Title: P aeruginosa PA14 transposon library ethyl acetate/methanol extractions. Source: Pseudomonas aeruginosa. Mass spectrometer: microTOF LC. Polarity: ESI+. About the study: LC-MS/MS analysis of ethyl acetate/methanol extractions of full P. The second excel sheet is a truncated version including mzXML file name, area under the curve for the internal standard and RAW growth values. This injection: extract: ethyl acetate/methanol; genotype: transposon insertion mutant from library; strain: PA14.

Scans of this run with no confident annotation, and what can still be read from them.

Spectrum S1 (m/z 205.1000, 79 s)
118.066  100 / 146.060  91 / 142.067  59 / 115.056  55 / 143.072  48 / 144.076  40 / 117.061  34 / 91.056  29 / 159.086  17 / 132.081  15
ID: [M+H]+ of C11H12N2O2; best candidate, uncertain: Tryptophan, NC(Cc1c[nH]c2ccccc12)C(=O)O. A better scan would help confirm this.
Fragment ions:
- m/z 91.056 C7H7+ (loss of C4H6N2O2)
- m/z 115.056 C9H7+ (loss of C2H6N2O2)
- m/z 118.066 C8H8N+ (loss of C3H5NO2)
- m/z 132.081 C9H10N+ (loss of C2H3NO2)
- m/z 142.067 C10H8N+ (loss of CH5NO2)
- m/z 146.060 C9H8NO+ (loss of C2H5NO)
Ranked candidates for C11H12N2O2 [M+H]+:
- Tryptophan, NC(Cc1c[nH]c2ccccc12)C(=O)O (0.52)
- something else (0.48)

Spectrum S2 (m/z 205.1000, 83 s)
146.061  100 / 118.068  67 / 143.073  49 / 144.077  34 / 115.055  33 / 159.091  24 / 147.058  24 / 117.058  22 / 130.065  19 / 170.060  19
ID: [M+H]+ of C11H12N2O2, probably Tryptophan, NC(Cc1c[nH]c2ccccc12)C(=O)O. Likely class: Indoles and derivatives.
Fragment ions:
- m/z 115.055 C9H7+ (loss of C2H6N2O2)
- m/z 130.065 C9H8N+ indolylmethyl (quinolinium)
- m/z 146.061 C9H8NO+ (loss of C2H5NO)
- m/z 159.091 C10H11N2+ tryptophan immonium
- m/z 170.060 C11H8NO+ (loss of H2O + NH3)
Ranked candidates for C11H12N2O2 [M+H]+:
- Tryptophan, NC(Cc1c[nH]c2ccccc12)C(=O)O (0.71)
- something else (0.29)

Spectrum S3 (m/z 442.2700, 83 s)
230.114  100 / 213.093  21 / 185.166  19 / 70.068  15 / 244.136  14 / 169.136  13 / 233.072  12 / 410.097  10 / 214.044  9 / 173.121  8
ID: Likely formula C20H35N5O6 ([M+H]+, ion C20H36N5O6+). A better scan would help confirm this.
Fragment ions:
- m/z 185.166 C10H21N2O+
- m/z 213.093 C14H13O2+
- m/z 214.044 C7H8N3O5+
- m/z 230.114 C9H16N3O4+
- m/z 233.072 C15H9N2O+
Ranked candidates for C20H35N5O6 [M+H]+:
- CCC(C)C(N)C(=O)NC(C(=O)N1CCCC1C(=O)NC(CC(N)=O)C(=O)O)C(C)C (in silico) (0.08)
- CC(C)CC(N)C(=O)NC(C(=O)N1CCCC1C(=O)NC(CC(N)=O)C(=O)O)C(C)C (in silico) (0.04)
- something else (0.88)

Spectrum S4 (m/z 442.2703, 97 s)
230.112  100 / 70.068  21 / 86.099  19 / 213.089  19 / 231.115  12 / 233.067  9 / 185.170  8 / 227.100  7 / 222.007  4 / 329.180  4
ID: Tentative composition C20H36N5O6+. A better scan would help confirm this.
Fragment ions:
- m/z 230.112 C9H16N3O4+
- m/z 233.067 C10H9N4O3+
- m/z 329.180 C14H25N4O5+ (loss of C6H11NO)

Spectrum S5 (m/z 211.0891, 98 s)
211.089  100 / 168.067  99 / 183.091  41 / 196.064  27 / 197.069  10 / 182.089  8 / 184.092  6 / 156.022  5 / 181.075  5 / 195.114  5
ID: [M+H]+ of C13H10N2O, probably Pyocyanin, C[n+]1c2ccccc2nc2c([O-])cccc21. Likely class: Diazanaphthalenes.
Fragment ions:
- m/z 181.075 C12H9N2+ (loss of CH2O)
- m/z 183.091 C12H11N2+ (loss of CO)
Ranked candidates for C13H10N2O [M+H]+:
- Pyocyanin, C[n+]1c2ccccc2nc2c([O-])cccc21 (0.87)
- something else (0.13)

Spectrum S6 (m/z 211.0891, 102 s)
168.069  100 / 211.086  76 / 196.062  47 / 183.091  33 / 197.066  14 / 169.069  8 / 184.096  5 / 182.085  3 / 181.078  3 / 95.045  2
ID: [M+H]+ of C13H10N2O, probably Pyocyanin, C[n+]1c2ccccc2nc2c([O-])cccc21. Likely class: Diazanaphthalenes.
Fragment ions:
- m/z 183.091 C12H11N2+ (loss of CO)
- m/z 211.086 C13H11N2O+ precursor
Ranked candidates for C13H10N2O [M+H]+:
- Pyocyanin, C[n+]1c2ccccc2nc2c([O-])cccc21 (0.90)
- something else (0.10)

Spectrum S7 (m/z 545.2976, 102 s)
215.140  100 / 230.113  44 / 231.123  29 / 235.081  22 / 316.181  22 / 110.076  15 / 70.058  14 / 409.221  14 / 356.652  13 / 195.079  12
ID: Likely formula C23H40N6O9 ([M+H]+, ion C23H41N6O9+). A better scan would help confirm this.
Fragment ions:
- m/z 215.140 C10H19N2O3+
- m/z 230.113 C9H16N3O4+
- m/z 316.181 C9H26N5O7+
Ranked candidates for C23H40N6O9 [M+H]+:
- CC(C)C(NC(=O)C1CCCN1C(=O)C(NC(=O)C(CCC(N)=O)NC(=O)C(N)C(C)O)C(C)O)C(=O)O (in silico) (0.19)
- something else (0.81)

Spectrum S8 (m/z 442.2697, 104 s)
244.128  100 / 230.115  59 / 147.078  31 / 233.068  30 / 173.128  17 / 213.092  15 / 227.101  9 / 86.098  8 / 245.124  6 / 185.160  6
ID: Likely formula C20H35N5O6 ([M+H]+, ion C20H36N5O6+). A better scan would help confirm this.
Fragment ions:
- m/z 147.078 C5H11N2O3+
- m/z 173.128 C8H17N2O2+
- m/z 213.092 C14H13O2+
- m/z 233.068 C10H9N4O3+
- m/z 244.128 C10H18N3O4+ (loss of C10H18N2O2)
- m/z 245.124 C9H17N4O4+ (loss of C11H19NO2)

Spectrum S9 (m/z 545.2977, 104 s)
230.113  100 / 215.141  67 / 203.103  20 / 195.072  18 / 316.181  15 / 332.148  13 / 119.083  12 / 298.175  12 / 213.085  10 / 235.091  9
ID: Likely formula C23H40N6O9 ([M+H]+, ion C23H41N6O9+). Likely class: Carboxylic acids and derivatives. A better scan would help confirm this.
Fragment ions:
- m/z 119.083 C4H11N2O2+
- m/z 195.072 C4H11N4O5+
- m/z 230.113 C9H16N3O4+
- m/z 316.181 C9H26N5O7+
- m/z 332.148 C13H22N3O7+
Ranked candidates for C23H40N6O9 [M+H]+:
- CC(C)C(NC(=O)C1CCCN1C(=O)C(NC(=O)C(CCC(N)=O)NC(=O)C(N)C(C)O)C(C)O)C(=O)O (in silico) (0.19)
- something else (0.81)

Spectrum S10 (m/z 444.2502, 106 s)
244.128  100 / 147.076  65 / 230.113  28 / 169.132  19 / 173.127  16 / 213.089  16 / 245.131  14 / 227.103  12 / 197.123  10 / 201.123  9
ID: Tentative composition C19H34N5O7+. A better scan would help confirm this.
Fragment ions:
- m/z 147.076 C5H11N2O3+
- m/z 197.123 C5H17N4O4+
- m/z 201.123 C9H17N2O3+
- m/z 227.103 C10H15N2O4+
- m/z 230.113 C9H16N3O4+
- m/z 244.128 C10H18N3O4+

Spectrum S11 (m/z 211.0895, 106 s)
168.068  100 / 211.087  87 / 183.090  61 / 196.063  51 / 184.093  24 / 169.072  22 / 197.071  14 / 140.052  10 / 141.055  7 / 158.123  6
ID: [M+H]+ of C13H10N2O, probably Pyocyanin, C[n+]1c2ccccc2nc2c([O-])cccc21. Likely class: Diazanaphthalenes.
Fragment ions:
- m/z 183.090 C12H11N2+ (loss of CO)
- m/z 197.071 C12H9N2O+ (loss of CH2)
- m/z 211.087 C13H11N2O+ precursor
Ranked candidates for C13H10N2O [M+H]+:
- Pyocyanin, C[n+]1c2ccccc2nc2c([O-])cccc21 (0.89)
- something else (0.11)

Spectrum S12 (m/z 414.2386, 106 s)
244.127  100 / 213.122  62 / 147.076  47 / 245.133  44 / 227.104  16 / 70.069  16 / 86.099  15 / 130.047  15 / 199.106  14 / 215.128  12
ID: Tentative composition C18H32N5O6+. A better scan would help confirm this.
Fragment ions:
- m/z 147.076 C5H11N2O3+
- m/z 213.122 C10H17N2O3+

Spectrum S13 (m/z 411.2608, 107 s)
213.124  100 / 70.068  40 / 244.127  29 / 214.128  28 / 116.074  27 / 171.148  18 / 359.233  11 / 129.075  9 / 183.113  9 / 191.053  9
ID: [M+H]+ of C20H34N4O5; a weak lead is CC(C)C(N)C(=O)NC(C(=O)N1CCCC1C(=O)N1CCCC1C(=O)O)C(C)C or something close to it.
Fragment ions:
- m/z 171.148 C9H19N2O+
- m/z 183.113 C9H15N2O2+
- m/z 213.124 C10H17N2O3+ (loss of C10H18N2O2)
- m/z 244.127 C10H18N3O4+ (loss of C10H17NO)
Ranked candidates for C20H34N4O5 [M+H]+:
- CC(C)C(N)C(=O)NC(C(=O)N1CCCC1C(=O)N1CCCC1C(=O)O)C(C)C (0.64)
- something else (0.36)

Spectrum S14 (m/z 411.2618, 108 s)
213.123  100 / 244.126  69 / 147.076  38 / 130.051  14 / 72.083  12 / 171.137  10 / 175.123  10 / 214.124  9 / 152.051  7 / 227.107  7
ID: Tentative composition C20H35N4O5+. A better scan would help confirm this.
Fragment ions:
- m/z 72.083 C4H10N+
- m/z 130.051 C5H8NO3+
- m/z 147.076 C5H11N2O3+
- m/z 152.051 C11H6N+
- m/z 171.137 C10H19O2+
- m/z 175.123 C11H15N2+
- m/z 213.123 C10H17N2O3+ (loss of C10H18N2O2)
Ranked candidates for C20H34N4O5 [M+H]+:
- CC(C)C(N)C(=O)NC(C(=O)N1CCCC1C(=O)N1CCCC1C(=O)O)C(C)C (0.27)
- CC(C)C(N)C(=O)N1CCCC1C(=O)OC(=O)C1CCCN1C(=O)C(N)C(C)C (0.05)
- something else (0.68)

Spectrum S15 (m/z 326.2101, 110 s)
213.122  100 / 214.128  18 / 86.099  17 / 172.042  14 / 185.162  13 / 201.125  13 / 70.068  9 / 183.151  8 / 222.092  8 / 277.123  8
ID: Tentative composition C16H28N3O4+. A better scan would help confirm this.
Fragment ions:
- m/z 183.151 C10H19N2O+ (loss of C6H9NO3)
- m/z 213.122 C10H17N2O3+ (loss of C6H11NO)
Ranked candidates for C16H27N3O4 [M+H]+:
- Ile-Pro-Pro, CCC(C)C(N)C(=O)N1CCCC1C(=O)N1CCCC1C(=O)O (0.25)
- Leu-Pro-Pro, CC(C)CC(N)C(=O)N1CCCC1C(=O)N1CCCC1C(=O)O (0.24)
- something else (0.51)

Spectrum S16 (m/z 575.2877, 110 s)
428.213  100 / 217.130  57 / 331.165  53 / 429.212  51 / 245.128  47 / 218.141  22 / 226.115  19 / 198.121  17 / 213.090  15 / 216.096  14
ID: [M+H]+ of C27H38N6O8; probably NC(=O)CCC(NC(=O)C1CCCN1C(=O)C1CCCN1C(=O)C(N)Cc1ccccc1)C(=O)NC(CO)C(=O)O or a near isomer. A better scan would help confirm this.
Fragment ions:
- m/z 217.130 C8H17N4O3+
- m/z 226.115 C5H16N5O5+
- m/z 245.128 C14H17N2O2+
Ranked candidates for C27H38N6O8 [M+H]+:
- NC(=O)CCC(NC(=O)C1CCCN1C(=O)C1CCCN1C(=O)C(N)Cc1ccccc1)C(=O)NC(CO)C(=O)O (0.71)
- something else (0.29)

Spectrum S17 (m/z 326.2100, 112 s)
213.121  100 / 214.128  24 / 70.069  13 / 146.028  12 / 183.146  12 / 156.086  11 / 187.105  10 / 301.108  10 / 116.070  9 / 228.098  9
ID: Tentative composition C16H28N3O4+. Much of the strong signal is not assigned to this ion.

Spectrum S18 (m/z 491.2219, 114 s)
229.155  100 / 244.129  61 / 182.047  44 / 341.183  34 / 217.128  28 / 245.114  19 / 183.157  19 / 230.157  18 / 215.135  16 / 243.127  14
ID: Likely formula C20H34N4O8S ([M+H]+, ion C20H35N4O8S+). Likely class: Polypeptides. A better scan would help confirm this.
Fragment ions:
- m/z 217.128 C8H17N4O3+
- m/z 229.155 C11H21N2O3+
- m/z 244.129 C10H18N3O4+
- m/z 245.114 C10H17N2O5+

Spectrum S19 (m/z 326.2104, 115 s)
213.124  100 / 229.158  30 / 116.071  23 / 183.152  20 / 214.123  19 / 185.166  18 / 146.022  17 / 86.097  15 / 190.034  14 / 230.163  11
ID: Tentative composition C16H28N3O4+.
Fragment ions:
- m/z 86.097 C5H12N+
- m/z 116.071 C5H10NO2+
- m/z 185.166 C10H21N2O+ (loss of C6H7NO3)
- m/z 213.124 C10H17N2O3+ (loss of C6H11NO)
- m/z 214.123 C14H16NO+ (loss of C2H12N2O3)
Ranked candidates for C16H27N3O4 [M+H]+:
- Ile-Pro-Pro, CCC(C)C(N)C(=O)N1CCCC1C(=O)N1CCCC1C(=O)O (0.38)
- Leu-Pro-Pro, CC(C)CC(N)C(=O)N1CCCC1C(=O)N1CCCC1C(=O)O (0.11)
- something else (0.51)

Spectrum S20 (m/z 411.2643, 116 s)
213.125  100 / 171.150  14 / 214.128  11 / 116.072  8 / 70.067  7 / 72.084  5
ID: [M+H]+ of C20H34N4O5; a weak lead is CC(C)C(N)C(=O)NC(C(=O)N1CCCC1C(=O)N1CCCC1C(=O)O)C(C)C or something close to it. Likely class: Polypeptides. A better scan would help confirm this.
Fragment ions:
- m/z 116.072 C5H10NO2+
- m/z 171.150 C9H19N2O+
- m/z 213.125 C10H17N2O3+ (loss of C10H18N2O2)
Ranked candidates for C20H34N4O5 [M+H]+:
- CC(C)C(N)C(=O)NC(C(=O)N1CCCC1C(=O)N1CCCC1C(=O)O)C(C)C (0.56)
- something else (0.44)

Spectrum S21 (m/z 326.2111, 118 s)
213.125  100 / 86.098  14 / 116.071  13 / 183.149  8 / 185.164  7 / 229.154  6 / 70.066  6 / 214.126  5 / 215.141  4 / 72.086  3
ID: [M+H]+ of C16H27N3O4; a weak lead is Ile-Pro-Pro, CCC(C)C(N)C(=O)N1CCCC1C(=O)N1CCCC1C(=O)O or something close to it.
Fragment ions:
- m/z 70.066 C4H8N+
- m/z 86.098 C5H12N+
- m/z 116.071 C5H10NO2+
- m/z 183.149 C10H19N2O+ (loss of C6H9NO3)
- m/z 185.164 C10H21N2O+ (loss of C6H7NO3)
- m/z 213.125 C10H17N2O3+ (loss of C6H11NO)
- m/z 229.154 C11H21N2O3+ (loss of C5H7NO)
Ranked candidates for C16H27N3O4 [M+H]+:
- Ile-Pro-Pro, CCC(C)C(N)C(=O)N1CCCC1C(=O)N1CCCC1C(=O)O (0.36)
- Leu-Pro-Pro, CC(C)CC(N)C(=O)N1CCCC1C(=O)N1CCCC1C(=O)O (0.21)
- something else (0.43)

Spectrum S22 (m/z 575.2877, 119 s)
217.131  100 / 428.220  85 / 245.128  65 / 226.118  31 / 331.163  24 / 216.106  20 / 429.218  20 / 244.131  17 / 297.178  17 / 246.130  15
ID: [M+H]+ of C27H38N6O8; a weak lead is NC(=O)CCC(NC(=O)C1CCCN1C(=O)C1CCCN1C(=O)C(N)Cc1ccccc1)C(=O)NC(CO)C(=O)O or something close to it. A better scan would help confirm this.
Fragment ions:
- m/z 217.131 C8H17N4O3+
- m/z 226.118 C10H16N3O3+
- m/z 245.128 C14H17N2O2+
- m/z 428.220 C23H30N3O5+ (loss of C4H9N3O3)
Ranked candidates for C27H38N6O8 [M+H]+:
- NC(=O)CCC(NC(=O)C1CCCN1C(=O)C1CCCN1C(=O)C(N)Cc1ccccc1)C(=O)NC(CO)C(=O)O (0.67)
- something else (0.33)

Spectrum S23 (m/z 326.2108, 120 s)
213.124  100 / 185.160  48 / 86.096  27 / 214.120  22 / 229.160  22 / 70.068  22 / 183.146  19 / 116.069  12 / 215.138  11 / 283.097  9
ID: Likely formula C16H27N3O4 ([M+H]+, ion C16H28N3O4+). A better scan would help confirm this.
Fragment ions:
- m/z 86.096 C5H12N+
- m/z 116.069 C5H10NO2+
- m/z 213.124 C10H17N2O3+ (loss of C6H11NO)
- m/z 215.138 C10H19N2O3+ (loss of C6H9NO)
Ranked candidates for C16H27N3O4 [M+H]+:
- Ile-Pro-Pro, CCC(C)C(N)C(=O)N1CCCC1C(=O)N1CCCC1C(=O)O (0.26)
- Leu-Pro-Pro, CC(C)CC(N)C(=O)N1CCCC1C(=O)N1CCCC1C(=O)O (0.25)
- something else (0.49)

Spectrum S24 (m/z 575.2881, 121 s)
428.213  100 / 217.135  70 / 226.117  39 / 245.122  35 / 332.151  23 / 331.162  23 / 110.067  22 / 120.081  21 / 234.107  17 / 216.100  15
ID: [M+H]+ of C27H38N6O8; a weak lead is NC(=O)CCC(NC(=O)C1CCCN1C(=O)C1CCCN1C(=O)C(N)Cc1ccccc1)C(=O)NC(CO)C(=O)O or something close to it. Likely class: Polypeptides. A better scan would help confirm this.
Fragment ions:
- m/z 120.081 C8H10N+
- m/z 217.135 C13H17N2O+
- m/z 234.107 C8H16N3O5+
- m/z 332.151 C18H22NO5+
Ranked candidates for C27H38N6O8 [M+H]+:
- NC(=O)CCC(NC(=O)C1CCCN1C(=O)C1CCCN1C(=O)C(N)Cc1ccccc1)C(=O)NC(CO)C(=O)O (0.69)
- something else (0.31)

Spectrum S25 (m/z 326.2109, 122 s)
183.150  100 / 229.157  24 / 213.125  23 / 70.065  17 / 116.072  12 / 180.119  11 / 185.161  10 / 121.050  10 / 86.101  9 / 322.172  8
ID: Tentative composition C16H28N3O4+. A better scan would help confirm this.
Fragment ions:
- m/z 70.065 C4H8N+
- m/z 116.072 C5H10NO2+
- m/z 121.050 C4H9O4+
- m/z 183.150 C10H19N2O+ (loss of C6H9NO3)
Ranked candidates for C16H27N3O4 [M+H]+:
- Ile-Pro-Pro, CCC(C)C(N)C(=O)N1CCCC1C(=O)N1CCCC1C(=O)O (0.18)
- Leu-Pro-Pro, CC(C)CC(N)C(=O)N1CCCC1C(=O)N1CCCC1C(=O)O (0.16)
- something else (0.66)

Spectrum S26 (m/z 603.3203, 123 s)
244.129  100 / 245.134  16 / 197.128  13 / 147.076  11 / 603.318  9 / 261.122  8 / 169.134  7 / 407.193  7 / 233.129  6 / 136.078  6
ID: [M+H]+ of C29H42N6O8; probably CC(C)C(N)C(=O)N1CCCC1C(=O)NC(Cc1ccc(O)cc1)C(=O)N1CCCC1C(=O)NC(CCC(N)=O)C(=O)O or a near isomer. Likely class: Polypeptides.
Fragment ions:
- m/z 147.076 C5H11N2O3+
- m/z 169.134 C9H17N2O+
- m/z 197.128 C10H17N2O2+
- m/z 233.129 C13H17N2O2+
- m/z 244.129 C10H18N3O4+
- m/z 603.318 C29H43N6O8+ precursor
Ranked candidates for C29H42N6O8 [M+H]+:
- CC(C)C(N)C(=O)N1CCCC1C(=O)NC(Cc1ccc(O)cc1)C(=O)N1CCCC1C(=O)NC(CCC(N)=O)C(=O)O (0.77)
- something else (0.23)

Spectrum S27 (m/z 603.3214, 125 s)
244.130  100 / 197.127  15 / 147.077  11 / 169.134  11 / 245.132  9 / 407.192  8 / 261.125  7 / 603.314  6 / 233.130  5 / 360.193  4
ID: [M+H]+ of C29H42N6O8; probably CC(C)C(N)C(=O)N1CCCC1C(=O)NC(Cc1ccc(O)cc1)C(=O)N1CCCC1C(=O)NC(CCC(N)=O)C(=O)O or a near isomer. Likely class: Polypeptides.
Fragment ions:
- m/z 147.077 C5H11N2O3+
- m/z 169.134 C9H17N2O+
- m/z 197.127 C10H17N2O2+
- m/z 244.130 C10H18N3O4+
- m/z 603.314 C29H43N6O8+ precursor
Ranked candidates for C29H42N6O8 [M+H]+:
- CC(C)C(N)C(=O)N1CCCC1C(=O)NC(Cc1ccc(O)cc1)C(=O)N1CCCC1C(=O)NC(CCC(N)=O)C(=O)O (0.78)
- something else (0.22)

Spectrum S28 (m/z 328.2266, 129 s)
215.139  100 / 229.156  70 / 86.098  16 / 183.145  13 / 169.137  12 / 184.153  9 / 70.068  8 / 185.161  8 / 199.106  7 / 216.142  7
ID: Likely formula C16H29N3O4 ([M+H]+, ion C16H30N3O4+). A better scan would help confirm this.
Fragment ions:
- m/z 199.106 C9H15N2O3+ (loss of C7H15NO)
- m/z 215.139 C10H19N2O3+ (loss of C6H11NO)
- m/z 229.156 C11H21N2O3+ (loss of C5H9NO)
Ranked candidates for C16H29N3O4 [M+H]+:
- Ile-Pro-Val, CCC(C)C(N)C(=O)N1CCCC1C(=O)NC(C(=O)O)C(C)C (0.13)
- Leu-Pro-Val, CC(C)CC(N)C(=O)N1CCCC1C(=O)NC(C(=O)O)C(C)C (0.05)
- Diprotin B, CC(C)CC(NC(=O)C1CCCN1C(=O)C(N)C(C)C)C(=O)O (0.04)
- something else (0.78)

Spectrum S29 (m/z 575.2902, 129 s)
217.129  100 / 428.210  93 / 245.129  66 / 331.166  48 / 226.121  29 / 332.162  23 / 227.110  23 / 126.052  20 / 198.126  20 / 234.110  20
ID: Tentative composition C27H39N6O8+. A better scan would help confirm this.
Fragment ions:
- m/z 217.129 C8H17N4O3+
- m/z 245.129 C14H17N2O2+
Ranked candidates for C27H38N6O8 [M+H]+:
- NC(=O)CCC(NC(=O)C1CCCN1C(=O)C1CCCN1C(=O)C(N)Cc1ccccc1)C(=O)NC(CO)C(=O)O (0.24)
- something else (0.76)

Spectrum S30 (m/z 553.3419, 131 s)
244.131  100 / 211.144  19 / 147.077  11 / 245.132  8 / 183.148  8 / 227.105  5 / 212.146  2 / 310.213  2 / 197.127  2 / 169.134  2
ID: [M+H]+ of C26H44N6O7; a weak lead is CC(C)CC(N)C(=O)N1CCCC1C(=O)NC(C(=O)N1CCCC1C(=O)NC(CCC(N)=O)C(=O)O)C(C)C or something close to it.
Fragment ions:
- m/z 147.077 C5H11N2O3+
- m/z 183.148 C10H19N2O+
- m/z 211.144 C11H19N2O2+
Ranked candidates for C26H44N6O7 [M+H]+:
- CC(C)CC(N)C(=O)N1CCCC1C(=O)NC(C(=O)N1CCCC1C(=O)NC(CCC(N)=O)C(=O)O)C(C)C (0.54)
- CCC(C)C(N)C(=O)N1CCCC1C(=O)NC(C(=O)N1CCCC1C(=O)NC(CCC(N)=O)C(=O)O)C(C)C (in silico) (0.07)
- something else (0.39)

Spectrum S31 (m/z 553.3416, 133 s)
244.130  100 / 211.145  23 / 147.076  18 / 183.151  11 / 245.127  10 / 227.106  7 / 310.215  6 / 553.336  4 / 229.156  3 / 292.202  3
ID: [M+H]+ of C26H44N6O7; a weak lead is CC(C)CC(N)C(=O)N1CCCC1C(=O)NC(C(=O)N1CCCC1C(=O)NC(CCC(N)=O)C(=O)O)C(C)C or something close to it.
Fragment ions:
- m/z 147.076 C5H11N2O3+
- m/z 183.151 C10H19N2O+
- m/z 211.145 C11H19N2O2+
- m/z 244.130 C10H18N3O4+
- m/z 553.336 C26H45N6O7+ precursor
Ranked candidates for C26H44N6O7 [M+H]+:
- CC(C)CC(N)C(=O)N1CCCC1C(=O)NC(C(=O)N1CCCC1C(=O)NC(CCC(N)=O)C(=O)O)C(C)C (0.54)
- CCC(C)C(N)C(=O)N1CCCC1C(=O)NC(C(=O)N1CCCC1C(=O)NC(CCC(N)=O)C(=O)O)C(C)C (in silico) (0.07)
- something else (0.39)

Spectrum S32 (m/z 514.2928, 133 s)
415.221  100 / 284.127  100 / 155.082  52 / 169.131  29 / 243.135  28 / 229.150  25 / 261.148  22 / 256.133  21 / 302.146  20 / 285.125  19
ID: Likely formula C23H39N5O8 ([M+H]+, ion C23H40N5O8+). A better scan would help confirm this.
Fragment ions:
- m/z 155.082 C7H11N2O2+
- m/z 256.133 C16H18NO2+
- m/z 261.148 C16H21O3+
- m/z 284.127 C12H18N3O5+
- m/z 302.146 C11H20N5O5+

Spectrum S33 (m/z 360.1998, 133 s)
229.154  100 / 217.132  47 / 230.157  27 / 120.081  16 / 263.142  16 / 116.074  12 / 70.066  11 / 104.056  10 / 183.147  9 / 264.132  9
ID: Tentative composition C16H30N3O4S+. A better scan would help confirm this.
Fragment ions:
- m/z 70.066 C4H8N+
- m/z 120.081 C8H10N+
- m/z 183.147 C10H19N2O+ (loss of C6H11NO3S)
- m/z 217.132 C13H17N2O+ (loss of C3H13NO3S)
- m/z 229.154 C11H21N2O3+ (loss of C5H9NOS)
- m/z 264.132 C13H18N3O3+ (loss of C3H12OS)
Ranked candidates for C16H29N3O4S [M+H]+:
- Met-Pro-Ile, CCC(C)C(NC(=O)C1CCCN1C(=O)C(N)CCSC)C(=O)O (0.21)
- Met-Pro-Leu, CSCCC(N)C(=O)N1CCCC1C(=O)NC(CC(C)C)C(=O)O (0.05)
- something else (0.74)

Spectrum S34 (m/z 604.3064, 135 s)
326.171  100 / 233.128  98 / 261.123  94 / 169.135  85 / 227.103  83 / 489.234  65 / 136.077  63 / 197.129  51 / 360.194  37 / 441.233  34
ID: Tentative composition C29H42N5O9+. A better scan would help confirm this.
Fragment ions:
- m/z 136.077 C8H10NO+
- m/z 169.135 C9H17N2O+
- m/z 197.129 C10H17N2O2+
- m/z 227.103 C10H15N2O4+
- m/z 233.128 C13H17N2O2+
- m/z 261.123 C14H17N2O3+
- m/z 489.234 C24H33N4O7+ (loss of C5H9NO2)
Ranked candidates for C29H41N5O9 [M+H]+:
- beta-casochemotide-1, CC(C)C(NC(=O)C1CCCN1C(=O)C(N)Cc1ccc(O)cc1)C(=O)NC(CCC(=O)O)C(=O)N1CCCC1C(=O)O (0.15)
- CC(C)C(NC(=O)C(CCC(=O)O)NC(=O)C1CCCN1C(=O)C(N)Cc1ccc(O)cc1)C(=O)N1CCCC1C(=O)O (in silico) (0.03)
- something else (0.82)
